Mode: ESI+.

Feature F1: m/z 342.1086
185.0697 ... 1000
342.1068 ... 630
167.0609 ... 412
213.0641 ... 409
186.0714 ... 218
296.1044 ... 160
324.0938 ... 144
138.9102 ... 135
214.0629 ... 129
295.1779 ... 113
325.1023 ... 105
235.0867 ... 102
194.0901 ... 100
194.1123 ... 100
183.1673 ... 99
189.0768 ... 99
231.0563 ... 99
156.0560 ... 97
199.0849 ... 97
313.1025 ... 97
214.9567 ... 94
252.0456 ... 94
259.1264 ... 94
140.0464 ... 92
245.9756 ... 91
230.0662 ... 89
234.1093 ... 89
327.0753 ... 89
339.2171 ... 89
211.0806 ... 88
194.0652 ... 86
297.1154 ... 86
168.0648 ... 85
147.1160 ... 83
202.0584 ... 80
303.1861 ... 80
Neutral losses: H2O to 324.0938, C5H7NO3 to 213.0641. tR 376 s.

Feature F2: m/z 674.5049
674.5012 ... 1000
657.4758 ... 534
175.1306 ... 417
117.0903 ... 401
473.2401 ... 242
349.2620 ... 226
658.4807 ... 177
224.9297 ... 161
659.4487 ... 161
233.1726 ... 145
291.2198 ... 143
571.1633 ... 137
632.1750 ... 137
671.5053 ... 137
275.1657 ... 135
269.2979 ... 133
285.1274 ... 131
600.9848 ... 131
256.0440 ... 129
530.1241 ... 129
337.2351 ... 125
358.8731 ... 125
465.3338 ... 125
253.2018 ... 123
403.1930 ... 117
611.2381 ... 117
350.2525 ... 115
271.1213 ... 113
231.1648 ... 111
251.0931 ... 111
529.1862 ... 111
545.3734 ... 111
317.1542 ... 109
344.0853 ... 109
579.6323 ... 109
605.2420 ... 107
Candidate ion formulas, none certain: C40H68NO7+, score 0.16. Neutral losses: NH3 to 657.4758. tR 493 s.

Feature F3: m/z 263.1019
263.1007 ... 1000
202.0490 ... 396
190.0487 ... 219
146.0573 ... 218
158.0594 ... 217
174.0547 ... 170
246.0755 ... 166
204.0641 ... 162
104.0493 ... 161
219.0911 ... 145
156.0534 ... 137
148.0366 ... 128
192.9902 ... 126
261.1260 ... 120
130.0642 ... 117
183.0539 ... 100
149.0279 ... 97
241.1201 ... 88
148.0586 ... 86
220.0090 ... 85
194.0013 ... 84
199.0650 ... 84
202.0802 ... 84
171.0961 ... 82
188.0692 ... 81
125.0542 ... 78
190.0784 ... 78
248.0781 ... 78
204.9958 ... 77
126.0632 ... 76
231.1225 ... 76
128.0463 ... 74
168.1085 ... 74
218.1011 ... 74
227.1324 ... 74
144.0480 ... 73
Candidate ion formulas, none certain: C13H15N2O4+, score 0.75. Top candidate: [M+H]+ of C13H14N2O4. If C13H15N2O4+: main product ions: 246.0755 C13H12NO4+, 204.0641 C11H10NO3+, 202.0490 C11H8NO3+, 190.0487 C10H8NO3+, 188.0692 C11H10NO2+, 183.0539 C11H7N2O+, 174.0547 C10H8NO2+, 158.0594 C10H8NO+, 148.0586 C5H10NO4+, 130.0642 C9H8N+, 125.0542 C2H9N2O4+, 104.0493 C7H6N+. Neutral losses: NH3 to 246.0755, C2H5NO2 to 188.0692. tR 255 s.

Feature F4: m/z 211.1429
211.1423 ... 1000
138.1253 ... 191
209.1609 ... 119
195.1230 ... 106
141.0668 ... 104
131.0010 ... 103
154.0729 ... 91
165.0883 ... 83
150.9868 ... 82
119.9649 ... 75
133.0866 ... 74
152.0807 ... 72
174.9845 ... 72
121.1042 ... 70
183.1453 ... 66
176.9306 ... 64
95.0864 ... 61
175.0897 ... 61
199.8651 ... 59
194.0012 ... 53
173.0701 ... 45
Neutral losses: CO to 183.1453. Low-mass fragments fit 95.0864 C7H11+. tR 465 s.

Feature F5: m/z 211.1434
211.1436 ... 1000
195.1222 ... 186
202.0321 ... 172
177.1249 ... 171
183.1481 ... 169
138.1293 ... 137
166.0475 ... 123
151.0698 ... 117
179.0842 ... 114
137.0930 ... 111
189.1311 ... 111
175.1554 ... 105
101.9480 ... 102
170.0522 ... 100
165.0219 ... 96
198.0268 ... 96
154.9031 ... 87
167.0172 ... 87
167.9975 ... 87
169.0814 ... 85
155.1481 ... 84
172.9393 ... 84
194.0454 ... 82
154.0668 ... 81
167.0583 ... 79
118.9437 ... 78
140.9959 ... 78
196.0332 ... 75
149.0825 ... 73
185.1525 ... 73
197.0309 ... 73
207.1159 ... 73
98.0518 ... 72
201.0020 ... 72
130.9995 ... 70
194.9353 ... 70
Tentative composition C11H19N2O2+. This scan alone may not settle the call. Some main peaks are unassigned, so the spectrum may be mixed. tR 349 s.

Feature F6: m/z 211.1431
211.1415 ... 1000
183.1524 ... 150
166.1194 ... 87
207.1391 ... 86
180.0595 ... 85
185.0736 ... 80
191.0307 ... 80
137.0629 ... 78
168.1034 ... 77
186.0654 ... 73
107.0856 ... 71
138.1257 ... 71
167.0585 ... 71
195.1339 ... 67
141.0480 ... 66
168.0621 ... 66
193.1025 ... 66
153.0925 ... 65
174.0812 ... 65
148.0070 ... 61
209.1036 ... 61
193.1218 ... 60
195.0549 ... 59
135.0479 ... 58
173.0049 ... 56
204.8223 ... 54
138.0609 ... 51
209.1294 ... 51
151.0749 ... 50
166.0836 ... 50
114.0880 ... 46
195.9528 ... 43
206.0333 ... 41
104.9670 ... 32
Neutral losses: CH3NO to 166.1194, C2H7N to 166.0836. tR 274 s.

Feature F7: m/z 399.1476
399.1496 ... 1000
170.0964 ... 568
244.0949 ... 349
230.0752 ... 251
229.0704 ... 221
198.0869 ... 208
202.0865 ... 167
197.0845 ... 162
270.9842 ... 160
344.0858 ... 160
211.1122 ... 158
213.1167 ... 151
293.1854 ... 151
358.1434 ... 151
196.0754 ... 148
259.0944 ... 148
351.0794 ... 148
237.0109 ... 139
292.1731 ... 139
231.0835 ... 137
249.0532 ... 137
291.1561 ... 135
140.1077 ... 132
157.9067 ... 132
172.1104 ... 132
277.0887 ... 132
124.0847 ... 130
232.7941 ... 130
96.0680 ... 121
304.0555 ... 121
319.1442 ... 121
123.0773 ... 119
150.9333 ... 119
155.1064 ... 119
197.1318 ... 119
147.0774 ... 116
Not annotated. tR 376 s.

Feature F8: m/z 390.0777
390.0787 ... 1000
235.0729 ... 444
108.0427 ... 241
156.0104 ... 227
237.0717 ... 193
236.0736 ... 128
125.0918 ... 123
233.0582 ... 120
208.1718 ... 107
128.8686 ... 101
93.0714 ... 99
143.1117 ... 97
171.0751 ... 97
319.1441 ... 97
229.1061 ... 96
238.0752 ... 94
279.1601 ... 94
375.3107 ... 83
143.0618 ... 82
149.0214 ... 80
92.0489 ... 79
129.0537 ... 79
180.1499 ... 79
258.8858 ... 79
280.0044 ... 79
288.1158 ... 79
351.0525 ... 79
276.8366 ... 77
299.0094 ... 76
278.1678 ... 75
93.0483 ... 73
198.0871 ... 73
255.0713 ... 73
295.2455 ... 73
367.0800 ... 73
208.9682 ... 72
Neutral losses: C3H9NO2 to 299.0094. Low-mass fragments fit 93.0714 C7H9+. tR 483 s.

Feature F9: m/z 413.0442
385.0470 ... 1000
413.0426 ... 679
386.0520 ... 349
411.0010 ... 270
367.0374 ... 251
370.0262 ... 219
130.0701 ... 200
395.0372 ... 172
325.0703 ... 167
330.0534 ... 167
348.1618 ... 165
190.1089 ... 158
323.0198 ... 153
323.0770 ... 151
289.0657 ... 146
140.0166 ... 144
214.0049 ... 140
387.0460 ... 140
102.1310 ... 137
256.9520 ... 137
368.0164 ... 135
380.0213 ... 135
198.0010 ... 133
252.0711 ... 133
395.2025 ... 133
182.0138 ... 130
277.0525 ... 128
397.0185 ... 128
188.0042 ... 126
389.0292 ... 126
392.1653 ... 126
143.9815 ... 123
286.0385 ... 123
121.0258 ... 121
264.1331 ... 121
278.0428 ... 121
Neutral losses: CO to 385.0470, CH2O2 to 367.0374. tR 329 s.

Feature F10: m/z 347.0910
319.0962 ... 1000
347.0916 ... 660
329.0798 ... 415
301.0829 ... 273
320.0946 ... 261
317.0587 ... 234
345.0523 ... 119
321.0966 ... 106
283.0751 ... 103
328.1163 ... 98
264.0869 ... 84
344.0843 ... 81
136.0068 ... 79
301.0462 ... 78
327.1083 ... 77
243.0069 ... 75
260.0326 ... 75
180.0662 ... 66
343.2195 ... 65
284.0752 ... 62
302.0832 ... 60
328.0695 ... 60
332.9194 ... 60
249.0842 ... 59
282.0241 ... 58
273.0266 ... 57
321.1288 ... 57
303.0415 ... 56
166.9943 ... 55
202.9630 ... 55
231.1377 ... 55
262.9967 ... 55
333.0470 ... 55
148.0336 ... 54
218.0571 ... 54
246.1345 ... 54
Candidate ion formulas, none certain: C13H19N2O7S+, score 0.25. Neutral losses: H2O to 329.0798, CO to 319.0962, CH2O2 to 301.0829, CH2O2 + H2O to 283.0751. tR 274 s.

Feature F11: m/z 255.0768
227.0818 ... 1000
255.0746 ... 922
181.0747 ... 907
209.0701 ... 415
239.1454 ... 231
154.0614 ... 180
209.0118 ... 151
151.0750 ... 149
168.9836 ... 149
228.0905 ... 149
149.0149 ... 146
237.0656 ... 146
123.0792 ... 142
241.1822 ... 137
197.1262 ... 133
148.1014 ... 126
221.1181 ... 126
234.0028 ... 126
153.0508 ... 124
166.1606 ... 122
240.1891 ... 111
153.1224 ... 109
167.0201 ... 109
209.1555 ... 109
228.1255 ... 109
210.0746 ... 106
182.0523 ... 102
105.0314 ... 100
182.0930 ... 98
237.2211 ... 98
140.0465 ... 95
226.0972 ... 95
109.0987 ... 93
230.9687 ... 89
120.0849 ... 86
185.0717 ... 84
C14H11N2O3+; most likely C14H10N2O3 as [M+H]+. No structure assigned. tR 385 s.

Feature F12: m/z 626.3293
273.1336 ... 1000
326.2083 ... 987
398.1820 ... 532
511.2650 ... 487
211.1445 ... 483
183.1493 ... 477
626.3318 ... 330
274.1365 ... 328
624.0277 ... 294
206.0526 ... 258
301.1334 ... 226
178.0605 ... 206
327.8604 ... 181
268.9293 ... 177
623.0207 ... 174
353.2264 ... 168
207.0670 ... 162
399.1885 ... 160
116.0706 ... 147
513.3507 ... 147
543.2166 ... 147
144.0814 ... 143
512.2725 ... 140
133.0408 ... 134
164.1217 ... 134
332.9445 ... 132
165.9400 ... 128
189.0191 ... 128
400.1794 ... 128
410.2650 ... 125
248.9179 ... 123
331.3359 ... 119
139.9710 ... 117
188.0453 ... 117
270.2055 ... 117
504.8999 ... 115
C31H44N7O7+; most likely C31H43N7O7 as [M+H]+. No structure assigned. This scan alone may not settle the call. Confidence 0.86. tR 397 s.
Annotated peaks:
  116.0706 C5H10NO2+
  133.0408 C7H5N2O+
  144.0814 C10H10N+
  178.0605 C8H8N3O2+
  183.1493 C10H19N2O+
  188.0453 C9H6N3O2+
  211.1445 C11H19N2O2+
  301.1334 C20H17N2O+
  400.1794 C16H26N5O7+
  626.3318 C31H44N7O7+ precursor

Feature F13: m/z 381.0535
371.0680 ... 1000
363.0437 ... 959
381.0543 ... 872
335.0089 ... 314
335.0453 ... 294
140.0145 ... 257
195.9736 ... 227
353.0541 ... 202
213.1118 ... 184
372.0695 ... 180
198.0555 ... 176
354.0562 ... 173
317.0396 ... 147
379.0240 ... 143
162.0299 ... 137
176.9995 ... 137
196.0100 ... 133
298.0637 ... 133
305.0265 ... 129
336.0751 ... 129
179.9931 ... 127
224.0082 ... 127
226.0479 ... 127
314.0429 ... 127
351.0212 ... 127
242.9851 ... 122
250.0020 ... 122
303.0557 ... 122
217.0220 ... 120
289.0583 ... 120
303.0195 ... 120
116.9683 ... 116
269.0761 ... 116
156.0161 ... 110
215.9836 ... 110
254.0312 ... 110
Neutral losses: H2O to 363.0437, CO to 353.0541, CH2O2 to 335.0453, C2H6O to 335.0089. tR 227 s.

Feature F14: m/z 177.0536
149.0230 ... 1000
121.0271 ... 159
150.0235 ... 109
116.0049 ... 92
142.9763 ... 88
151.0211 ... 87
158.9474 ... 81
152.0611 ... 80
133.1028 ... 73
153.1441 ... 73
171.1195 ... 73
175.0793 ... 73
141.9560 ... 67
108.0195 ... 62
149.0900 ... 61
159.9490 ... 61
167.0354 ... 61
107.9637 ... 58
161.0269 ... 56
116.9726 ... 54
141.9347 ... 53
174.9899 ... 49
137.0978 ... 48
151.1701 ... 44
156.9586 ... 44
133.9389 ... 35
Candidate ion formulas, none certain: C10H9O3+, score 0.16. tR 439 s.

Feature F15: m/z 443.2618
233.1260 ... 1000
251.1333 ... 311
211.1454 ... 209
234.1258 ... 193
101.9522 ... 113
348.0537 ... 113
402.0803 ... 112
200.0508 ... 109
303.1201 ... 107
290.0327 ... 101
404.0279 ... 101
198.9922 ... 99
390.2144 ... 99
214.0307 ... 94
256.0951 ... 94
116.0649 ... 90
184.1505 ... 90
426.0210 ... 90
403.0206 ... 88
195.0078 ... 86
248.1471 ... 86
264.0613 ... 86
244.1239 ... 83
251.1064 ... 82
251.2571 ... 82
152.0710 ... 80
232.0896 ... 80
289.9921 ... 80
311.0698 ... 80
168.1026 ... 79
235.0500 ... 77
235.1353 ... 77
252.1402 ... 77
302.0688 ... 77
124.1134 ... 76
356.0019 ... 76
Tentative composition C22H36N4NaO4+. This scan alone may not settle the call. Confidence 0.76. tR 252 s.
Annotated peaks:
  124.1134 C8H14N+
  152.0710 C8H10NO2+
  168.1026 C9H14NO2+
  251.1064 C15H16NaO2+
  251.1333 C11H20N2NaO3+
  256.0951 C13H15NNaO3+

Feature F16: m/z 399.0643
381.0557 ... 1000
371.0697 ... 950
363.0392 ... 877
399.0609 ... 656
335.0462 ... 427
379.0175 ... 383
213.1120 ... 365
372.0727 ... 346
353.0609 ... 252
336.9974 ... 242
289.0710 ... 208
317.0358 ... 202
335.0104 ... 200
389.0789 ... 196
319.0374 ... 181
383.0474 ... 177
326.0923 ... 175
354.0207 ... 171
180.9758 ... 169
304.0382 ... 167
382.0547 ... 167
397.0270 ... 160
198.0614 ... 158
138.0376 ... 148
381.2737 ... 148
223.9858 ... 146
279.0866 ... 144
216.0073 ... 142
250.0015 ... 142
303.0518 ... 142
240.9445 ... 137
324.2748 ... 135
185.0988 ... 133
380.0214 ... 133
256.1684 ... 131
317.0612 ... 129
Tentative composition C21H16ClO6+. Confidence 0.59. tR 232 s.
Annotated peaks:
  289.0710 C15H13O6+
  317.0358 C20H10ClO2+ (CH6O4 lost)
  319.0374 C16H12ClO5+ (C5H4O lost)
  335.0462 C20H12ClO3+ (CH2O2 + H2O lost)
  353.0609 C20H14ClO4+ (CH2O2 lost)
  363.0392 C21H12ClO4+ (2 H2O lost)
  371.0697 C20H16ClO5+ (CO lost)
  381.0557 C21H14ClO5+ (H2O lost)
  399.0609 C21H16ClO6+ precursor

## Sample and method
Source given for the study: mixed oral bacterial isolates
Mass spectrometer: maXis
Material: biofilm extract
Title: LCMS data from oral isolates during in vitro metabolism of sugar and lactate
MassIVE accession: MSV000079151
